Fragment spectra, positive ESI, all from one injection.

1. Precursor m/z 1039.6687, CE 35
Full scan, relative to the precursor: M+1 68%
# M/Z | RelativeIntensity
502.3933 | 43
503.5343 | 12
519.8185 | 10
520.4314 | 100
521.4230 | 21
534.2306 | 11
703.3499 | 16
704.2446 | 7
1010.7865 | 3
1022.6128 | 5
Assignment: Ion formula probably C52H101N2O14P2+. Another ion of the same compound would help confirm this. Much of the strong signal is not assigned to this ion. Elutes at 4880 s.

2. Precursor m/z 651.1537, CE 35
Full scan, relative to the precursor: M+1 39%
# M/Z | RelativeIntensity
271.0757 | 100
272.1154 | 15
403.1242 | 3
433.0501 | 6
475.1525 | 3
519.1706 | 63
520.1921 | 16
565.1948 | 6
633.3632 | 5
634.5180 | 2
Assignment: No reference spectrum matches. Tentative formulas, best first: C37H26F3N2O4S+ (score 0.28, explains 85%). Elutes at 4893 s.

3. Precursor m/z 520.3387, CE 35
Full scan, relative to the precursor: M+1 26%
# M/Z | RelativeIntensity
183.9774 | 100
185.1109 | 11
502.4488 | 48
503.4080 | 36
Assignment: Ion formula probably C26H51NO7P+. Likely class: Glycerophospholipids. This scan alone may not settle the call. Estimated probability 0.80. Elutes at 4900 s.

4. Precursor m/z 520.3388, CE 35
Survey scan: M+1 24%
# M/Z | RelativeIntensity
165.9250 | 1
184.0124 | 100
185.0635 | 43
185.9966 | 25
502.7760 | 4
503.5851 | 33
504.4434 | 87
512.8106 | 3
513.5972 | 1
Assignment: Ion formula probably C26H51NO7P+. This scan alone may not settle the call. Much of the strong signal is not assigned to this ion. Elutes at 4904 s.

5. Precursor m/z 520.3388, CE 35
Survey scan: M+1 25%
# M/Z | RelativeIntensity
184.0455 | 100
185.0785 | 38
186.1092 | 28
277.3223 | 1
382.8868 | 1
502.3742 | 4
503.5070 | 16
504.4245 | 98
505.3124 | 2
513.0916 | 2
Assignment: Ion formula probably C26H51NO7P+. This scan alone may not settle the call. Much of the strong signal is not assigned to this ion. Elutes at 4906 s.

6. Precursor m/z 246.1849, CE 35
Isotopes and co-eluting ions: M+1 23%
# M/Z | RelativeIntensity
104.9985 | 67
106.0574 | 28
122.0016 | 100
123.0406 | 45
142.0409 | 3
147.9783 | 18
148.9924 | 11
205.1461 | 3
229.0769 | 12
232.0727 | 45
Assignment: Ion formula probably C16H24NO+. Much of the strong signal is not assigned to this ion. Elutes at 4935 s.

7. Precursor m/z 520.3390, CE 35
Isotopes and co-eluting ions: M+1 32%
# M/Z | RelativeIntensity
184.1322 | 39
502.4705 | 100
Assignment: Ion formula probably C26H51NO7P+. This scan alone may not settle the call. Much of the strong signal is not assigned to this ion. Elutes at 4960 s.

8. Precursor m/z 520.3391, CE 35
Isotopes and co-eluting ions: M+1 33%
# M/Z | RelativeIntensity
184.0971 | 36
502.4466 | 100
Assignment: Ion formula probably C26H51NO7P+. Much of the strong signal is not assigned to this ion. Elutes at 4962 s.

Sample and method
Listed for the study as a whole: Petroselinum crispum, blank sample
Instrument: LTQ-FT (Thermo Fisher Scientific)
Run details: treatment: cultivation shelf grown; cultivar: Paramount; tissue: shoot; organism: Petroselinum crispum
Dataset: LC-MS analysis of parsley
